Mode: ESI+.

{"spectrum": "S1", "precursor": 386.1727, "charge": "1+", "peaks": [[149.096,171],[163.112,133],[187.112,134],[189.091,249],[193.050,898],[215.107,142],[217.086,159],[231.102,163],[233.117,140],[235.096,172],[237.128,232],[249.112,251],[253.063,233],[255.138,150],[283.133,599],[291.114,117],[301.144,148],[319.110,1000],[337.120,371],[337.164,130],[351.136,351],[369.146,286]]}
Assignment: Reads as calcium adduct ion (CaC16H30N2O6+). Elutes at 9.3 min.

{"spectrum": "S2", "precursor": 369.1463, "charge": "1+", "peaks": [[83.050,257,"C5H7O+"],[95.086,234,"C7H11+"],[105.071,251,"C8H9+"],[107.086,318,"C8H11+"],[119.086,269,"C9H11+"],[121.101,237,"C9H13+"],[133.101,285],[145.101,225,"C11H13+"],[149.060,254,"C9H9O2+"],[149.096,255,"C10H13O+"],[159.117,278,"C12H15+"],[173.096,258,"C12H13O+"],[185.096,425,"C13H13O+"],[187.112,293,"C13H15O+"],[189.090,417],[193.050,371,"C10H9O4+"],[231.101,267],[233.117,318],[283.134,292,"C18H19O3+"],[319.110,354,"C19H20KO2+"],[351.250,472],[369.148,1000,"C20H26KO4+ (precursor)"]]}
Assignment: Ion formula probably C20H26KO4+. Elutes at 9.4 min.

{"spectrum": "S3", "precursor": 225.1485, "charge": "1+", "peaks": [[81.071,251,"C6H9+"],[93.070,206,"C7H9+"],[95.086,205,"C7H11+"],[99.045,246,"C5H7O2+"],[105.070,364,"C8H9+"],[107.086,496,"C8H11+"],[109.065,208,"C7H9O+"],[109.101,246,"C8H13+"],[119.086,311,"C9H11+"],[121.102,353,"C9H13+"],[123.081,369,"C8H11O+"],[123.117,229,"C9H15+"],[125.096,199,"C8H13O+"],[133.101,304],[147.117,612,"C11H15+"],[151.112,445,"C10H15O+"],[165.128,438,"C11H17O+"],[183.117,211],[189.127,268,"C13H17O+"],[193.123,269,"C12H17O2+"],[207.138,1000],[225.149,523,"C13H21O3+ (precursor)"]]}
Assignment: Ion C13H21O3+, likely [M+H]+ of C13H20O3; structure open. Elutes at 9.5 min.

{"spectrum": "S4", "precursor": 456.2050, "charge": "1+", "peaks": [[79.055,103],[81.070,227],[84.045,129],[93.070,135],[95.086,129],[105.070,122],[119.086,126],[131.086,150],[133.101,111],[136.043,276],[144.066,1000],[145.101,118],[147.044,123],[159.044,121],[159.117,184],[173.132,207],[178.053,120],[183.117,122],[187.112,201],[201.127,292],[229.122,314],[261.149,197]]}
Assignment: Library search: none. Formula candidates: C22H34NO7S+, score 0.81. Assuming C22H34NO7S+: fragment formulas: 261.149 C16H21O3+, 229.122 C15H17O2+, 201.127 C14H17O+, 187.112 C13H15O+, 183.117 C14H15+, 178.053 C6H12NO3S+, 173.132 C13H17+, 159.117 C12H15+, 159.044 C10H7O2+, 147.044 C9H7O2+, 145.101 C11H13+, 144.066 C6H10NO3+, 136.043 C4H10NO2S+, 131.086 C10H11+, 119.086 C9H11+, 105.070 C8H9+, 95.086 C7H11+, 93.070 C7H9+, 84.045 C4H6NO+, 81.070 C6H9+, 79.055 C6H7+. Elutes at 9.5 min.

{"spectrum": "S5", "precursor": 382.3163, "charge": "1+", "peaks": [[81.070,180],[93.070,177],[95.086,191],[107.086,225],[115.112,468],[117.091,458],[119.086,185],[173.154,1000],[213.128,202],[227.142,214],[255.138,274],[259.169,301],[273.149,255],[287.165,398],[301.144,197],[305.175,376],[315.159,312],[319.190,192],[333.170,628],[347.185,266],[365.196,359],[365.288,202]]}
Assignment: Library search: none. No confident formula. Fragments with one fitting formula: 119.086 C9H11+, 117.091 C6H13O2+, 115.112 C7H15O+, 107.086 C8H11+, 95.086 C7H11+, 93.070 C7H9+, 81.070 C6H9+. Elutes at 9.7 min.

{"spectrum": "S6", "precursor": 207.1380, "charge": "1+", "peaks": [[81.070,22,"C6H9+"],[83.086,22,"C6H11+"],[91.055,20,"C7H7+"],[95.086,22,"C7H11+"],[105.070,42,"C8H9+"],[109.065,20,"C7H9O+"],[109.102,20,"C8H13+"],[119.086,41,"C9H11+"],[123.081,25,"C8H11O+"],[123.117,27,"C9H15+"],[133.101,56],[147.080,38,"C10H11O+"],[147.117,53,"C11H15+"],[151.075,55,"C9H11O2+"],[151.112,26,"C10H15O+"],[161.132,24,"C12H17+"],[165.128,24,"C11H17O+"],[169.086,118],[183.101,27],[189.128,26,"C13H17O+"],[189.164,23],[207.138,1000,"C13H19O2+ (precursor)"]]}
Assignment: Composition C13H19O2+; not identified further. Elutes at 10.2 min.

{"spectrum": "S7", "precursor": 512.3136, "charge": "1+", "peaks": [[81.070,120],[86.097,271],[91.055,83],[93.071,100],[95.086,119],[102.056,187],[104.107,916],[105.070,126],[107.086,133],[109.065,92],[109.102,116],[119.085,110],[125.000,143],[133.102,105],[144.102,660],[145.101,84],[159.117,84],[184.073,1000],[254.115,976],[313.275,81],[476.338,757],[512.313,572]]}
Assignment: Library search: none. No confident formula. Neutral losses: HCl to 476.338. Fragments with one fitting formula: 159.117 C12H15+, 144.102 C7H14NO2+, 119.085 C9H11+, 109.102 C8H13+, 109.065 C7H9O+, 107.086 C8H11+, 105.070 C8H9+, 104.107 C5H14NO+, 102.056 C4H8NO2+, 95.086 C7H11+, 93.071 C7H9+, 91.055 C7H7+, 86.097 C5H12N+, 81.070 C6H9+. Elutes at 10.2 min.

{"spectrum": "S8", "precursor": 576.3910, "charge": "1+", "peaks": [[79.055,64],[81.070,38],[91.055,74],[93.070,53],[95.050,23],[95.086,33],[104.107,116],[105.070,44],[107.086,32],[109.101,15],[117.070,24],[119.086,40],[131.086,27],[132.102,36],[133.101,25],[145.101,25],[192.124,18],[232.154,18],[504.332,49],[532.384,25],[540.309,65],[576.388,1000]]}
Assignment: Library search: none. No confident formula. Fragments with one fitting formula: 145.101 C11H13+, 132.102 C6H14NO2+, 131.086 C10H11+, 119.086 C9H11+, 117.070 C9H9+, 109.101 C8H13+, 107.086 C8H11+, 105.070 C8H9+, 104.107 C5H14NO+, 95.086 C7H11+, 95.050 C6H7O+, 93.070 C7H9+, 91.055 C7H7+, 81.070 C6H9+, 79.055 C6H7+. Elutes at 10.3 min.

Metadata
Source given for the study: environmental samples
Instrument: Q Exactive
Study design: Dissolved organic matter from seawater collected during a student cruise in the California Current Ecosystem was extracted on PPL cartridges and profiled by LC-MS.
Material: seawater dissolved organic matter
Setting: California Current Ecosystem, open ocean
Extract: solid-phase extraction, PPL cartridge
Dataset: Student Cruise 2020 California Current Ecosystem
